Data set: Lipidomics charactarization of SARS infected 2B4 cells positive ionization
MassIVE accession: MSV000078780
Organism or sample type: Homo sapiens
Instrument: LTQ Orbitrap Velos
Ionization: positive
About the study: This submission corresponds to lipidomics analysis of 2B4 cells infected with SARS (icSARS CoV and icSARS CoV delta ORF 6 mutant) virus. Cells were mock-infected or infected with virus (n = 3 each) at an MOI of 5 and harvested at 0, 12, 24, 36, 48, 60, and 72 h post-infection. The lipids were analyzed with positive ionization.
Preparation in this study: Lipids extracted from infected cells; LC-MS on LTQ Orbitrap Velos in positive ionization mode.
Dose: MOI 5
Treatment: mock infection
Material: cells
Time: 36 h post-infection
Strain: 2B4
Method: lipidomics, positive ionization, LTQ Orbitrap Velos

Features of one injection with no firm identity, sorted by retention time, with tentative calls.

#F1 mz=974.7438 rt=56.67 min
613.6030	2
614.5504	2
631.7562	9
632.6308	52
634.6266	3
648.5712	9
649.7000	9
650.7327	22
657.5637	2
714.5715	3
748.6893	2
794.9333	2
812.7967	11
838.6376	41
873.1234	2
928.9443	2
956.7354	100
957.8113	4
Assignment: Probably Hex2Cer 42:1;O2, C54H103NO13, as [M+H]+. (p = 0.75).
Peak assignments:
  m/z 956.7354 C54H102NO12+ (loss of H2O)
  m/z 648.5712 C37H78NO7+
  m/z 632.6308 C42H82NO2+

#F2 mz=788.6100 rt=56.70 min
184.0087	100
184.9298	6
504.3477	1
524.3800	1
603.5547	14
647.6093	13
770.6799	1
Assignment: Ion formula probably C44H87NO8P+. This scan alone may not settle the call.

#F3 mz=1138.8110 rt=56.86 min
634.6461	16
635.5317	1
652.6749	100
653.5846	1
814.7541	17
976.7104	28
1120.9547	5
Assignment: Ion formula probably C60H116NO18+. This scan alone may not settle the call. (p = 0.70).
Peak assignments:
  m/z 976.7104 C49H102NO17+
  m/z 652.6749 C46H86N+
  m/z 634.6461 C42H84NO2+

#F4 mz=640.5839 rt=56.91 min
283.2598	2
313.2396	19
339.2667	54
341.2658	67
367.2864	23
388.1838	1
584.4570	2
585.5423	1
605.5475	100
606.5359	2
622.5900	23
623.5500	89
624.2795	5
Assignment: Ion formula probably C39H78NO5+.
Peak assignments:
  m/z 605.5475 C39H73O4+ (loss of H2O + NH3)
  m/z 341.2658 C20H37O4+
  m/z 339.2667 C24H35O+

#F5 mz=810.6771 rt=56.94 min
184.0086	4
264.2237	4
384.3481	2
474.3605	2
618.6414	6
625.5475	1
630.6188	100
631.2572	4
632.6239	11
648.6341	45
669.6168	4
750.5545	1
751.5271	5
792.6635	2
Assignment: Tentatively the lipid HexCer 42:2;O2 (C48H91NO8, [M+H]+). This scan alone may not settle the call. (p = 0.69).
Peak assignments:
  m/z 630.6188 C42H80NO2+
  m/z 184.0086 C3H6NO8+

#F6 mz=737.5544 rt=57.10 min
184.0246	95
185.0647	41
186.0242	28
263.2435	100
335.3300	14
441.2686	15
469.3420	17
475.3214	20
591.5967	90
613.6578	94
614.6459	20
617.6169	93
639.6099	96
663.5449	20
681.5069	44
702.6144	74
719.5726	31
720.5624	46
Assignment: Ion formula probably C42H78N2O6P+. This scan alone may not settle the call. Some main peaks are unassigned, so the spectrum may be mixed.

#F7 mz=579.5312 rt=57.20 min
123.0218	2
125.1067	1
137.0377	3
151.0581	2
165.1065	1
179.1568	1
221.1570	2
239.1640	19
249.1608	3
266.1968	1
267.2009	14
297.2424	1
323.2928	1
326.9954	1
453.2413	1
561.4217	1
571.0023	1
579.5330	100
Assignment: Ion formula C37H71O4+; adduct and structure open. This scan alone may not settle the call.

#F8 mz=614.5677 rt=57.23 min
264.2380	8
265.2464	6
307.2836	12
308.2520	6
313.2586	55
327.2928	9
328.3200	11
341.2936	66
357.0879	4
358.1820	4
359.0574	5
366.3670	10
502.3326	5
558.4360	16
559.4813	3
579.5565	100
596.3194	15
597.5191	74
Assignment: Ion formula probably C37H76NO5+. (p = 0.82).
Peak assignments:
  m/z 328.3200 C20H42NO2+

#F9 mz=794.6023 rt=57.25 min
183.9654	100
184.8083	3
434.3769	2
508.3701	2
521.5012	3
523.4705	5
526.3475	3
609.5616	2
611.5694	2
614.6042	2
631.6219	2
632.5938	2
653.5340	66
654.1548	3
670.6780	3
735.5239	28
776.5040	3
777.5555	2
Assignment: Ion formula probably C46H85NO7P+. This scan alone may not settle the call.

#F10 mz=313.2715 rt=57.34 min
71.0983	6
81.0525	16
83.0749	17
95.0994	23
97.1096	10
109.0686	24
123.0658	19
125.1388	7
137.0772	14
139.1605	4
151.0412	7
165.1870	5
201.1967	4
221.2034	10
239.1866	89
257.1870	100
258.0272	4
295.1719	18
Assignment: Ion formula probably C19H37O3+. This scan alone may not settle the call. Some main peaks are unassigned, so the spectrum may be mixed.

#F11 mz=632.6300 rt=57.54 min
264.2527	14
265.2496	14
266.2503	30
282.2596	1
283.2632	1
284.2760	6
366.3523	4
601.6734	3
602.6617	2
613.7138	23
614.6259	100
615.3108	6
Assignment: Ion formula probably C42H82NO2+. This scan alone may not settle the call.

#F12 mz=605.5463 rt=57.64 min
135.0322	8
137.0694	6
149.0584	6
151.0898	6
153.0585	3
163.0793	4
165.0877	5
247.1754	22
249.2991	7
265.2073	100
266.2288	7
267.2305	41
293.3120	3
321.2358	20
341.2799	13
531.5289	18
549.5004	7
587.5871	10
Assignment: Ion formula probably C39H73O4+. This scan alone may not settle the call.

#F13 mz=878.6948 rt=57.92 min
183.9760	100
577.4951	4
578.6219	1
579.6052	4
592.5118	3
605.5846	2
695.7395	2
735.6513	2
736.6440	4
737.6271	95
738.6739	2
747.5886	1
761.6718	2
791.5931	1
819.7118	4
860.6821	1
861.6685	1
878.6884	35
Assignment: Ion formula probably C52H97NO7P+. This scan alone may not settle the call. (p = 0.65)

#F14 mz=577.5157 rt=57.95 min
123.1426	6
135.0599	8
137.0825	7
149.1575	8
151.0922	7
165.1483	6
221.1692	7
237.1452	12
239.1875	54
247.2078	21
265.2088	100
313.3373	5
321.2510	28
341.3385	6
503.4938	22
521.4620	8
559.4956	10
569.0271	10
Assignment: Ion formula C37H69O4+; adduct and structure open. This scan alone may not settle the call.

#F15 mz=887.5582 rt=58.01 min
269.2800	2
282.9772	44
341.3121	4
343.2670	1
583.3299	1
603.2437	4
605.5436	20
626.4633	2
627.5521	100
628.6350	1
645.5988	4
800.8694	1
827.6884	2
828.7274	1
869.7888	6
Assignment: Probably PI 38:4, C47H83O13P, as [M+H]+. This scan alone may not settle the call. (p = 0.75).
Peak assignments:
  m/z 627.5521 C38H75O6+
  m/z 605.5436 C39H73O4+

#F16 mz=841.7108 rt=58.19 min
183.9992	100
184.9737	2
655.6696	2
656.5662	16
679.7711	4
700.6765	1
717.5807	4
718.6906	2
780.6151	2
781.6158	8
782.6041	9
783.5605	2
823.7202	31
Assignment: Tentatively the lipid SM 44:2;O2 (C49H97N2O6P, [M+H]+). This scan alone may not settle the call. (p = 0.67).
Peak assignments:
  m/z 183.9992 C3H7NO6P+

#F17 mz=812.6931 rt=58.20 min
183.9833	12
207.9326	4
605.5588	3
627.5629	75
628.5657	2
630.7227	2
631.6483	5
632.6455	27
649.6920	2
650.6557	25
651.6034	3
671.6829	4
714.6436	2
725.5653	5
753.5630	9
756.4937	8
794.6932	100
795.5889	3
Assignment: Ion formula probably C48H94NO8+.

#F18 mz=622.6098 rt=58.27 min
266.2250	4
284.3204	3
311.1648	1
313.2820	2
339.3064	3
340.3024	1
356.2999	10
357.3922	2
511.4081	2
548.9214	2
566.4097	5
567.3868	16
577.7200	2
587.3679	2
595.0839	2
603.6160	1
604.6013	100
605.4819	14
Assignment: Probably Cer 40:1;O2, C40H79NO3, as [M+H]+. This scan alone may not settle the call. (p = 0.88).
Peak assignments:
  m/z 604.6013 C40H78NO2+ (loss of H2O)

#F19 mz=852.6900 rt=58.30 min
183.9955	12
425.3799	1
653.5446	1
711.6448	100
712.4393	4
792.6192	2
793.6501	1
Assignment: Tentatively the lipid HexCer 42:0;O3 (C48H95NO9, [M+Na]+). Another ion of the same compound would help confirm this. (p = 0.68).
Peak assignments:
  m/z 711.6448 C44H87O6+

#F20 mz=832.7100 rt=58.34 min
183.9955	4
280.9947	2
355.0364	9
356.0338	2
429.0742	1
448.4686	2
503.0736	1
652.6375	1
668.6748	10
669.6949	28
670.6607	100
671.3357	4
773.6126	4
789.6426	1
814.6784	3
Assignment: Ion formula probably C48H96NO9+. What was isolated is the M+2 isotope of that ion. (p = 0.59)

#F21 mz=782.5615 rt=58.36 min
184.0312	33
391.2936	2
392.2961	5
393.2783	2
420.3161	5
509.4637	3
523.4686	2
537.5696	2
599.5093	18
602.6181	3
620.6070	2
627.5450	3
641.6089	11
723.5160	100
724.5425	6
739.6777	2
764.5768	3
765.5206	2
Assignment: Ion formula probably C42H82NNaO8P+. This scan alone may not settle the call. (p = 0.54).
Peak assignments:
  m/z 641.6089 C40H81O5+

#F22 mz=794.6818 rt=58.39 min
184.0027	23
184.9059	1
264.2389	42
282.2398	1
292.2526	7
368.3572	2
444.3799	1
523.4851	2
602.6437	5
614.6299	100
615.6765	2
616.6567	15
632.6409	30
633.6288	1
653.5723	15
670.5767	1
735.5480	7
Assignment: C48H92NO7+; most likely C48H93NO8 as [M+H-H2O]+. No structure assigned. This scan alone may not settle the call. (p = 0.86).
Peak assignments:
  m/z 653.5723 C40H77O6+

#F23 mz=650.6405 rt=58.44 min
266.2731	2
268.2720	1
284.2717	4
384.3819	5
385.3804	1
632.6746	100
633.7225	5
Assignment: Ion formula probably C42H84NO3+. Some main peaks are unassigned, so the spectrum may be mixed.

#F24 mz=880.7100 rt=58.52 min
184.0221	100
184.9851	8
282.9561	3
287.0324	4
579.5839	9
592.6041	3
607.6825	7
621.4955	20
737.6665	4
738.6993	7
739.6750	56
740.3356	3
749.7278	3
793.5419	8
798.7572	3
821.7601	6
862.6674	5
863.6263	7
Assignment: Ion formula probably C52H99NO7P+. This scan alone may not settle the call.

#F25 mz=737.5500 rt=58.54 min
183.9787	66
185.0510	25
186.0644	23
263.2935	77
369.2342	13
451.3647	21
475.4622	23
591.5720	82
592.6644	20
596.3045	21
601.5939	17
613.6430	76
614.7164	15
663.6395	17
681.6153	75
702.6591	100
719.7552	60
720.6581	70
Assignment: Ion formula probably C42H78N2O6P+. This scan alone may not settle the call. Some main peaks are unassigned, so the spectrum may be mixed.
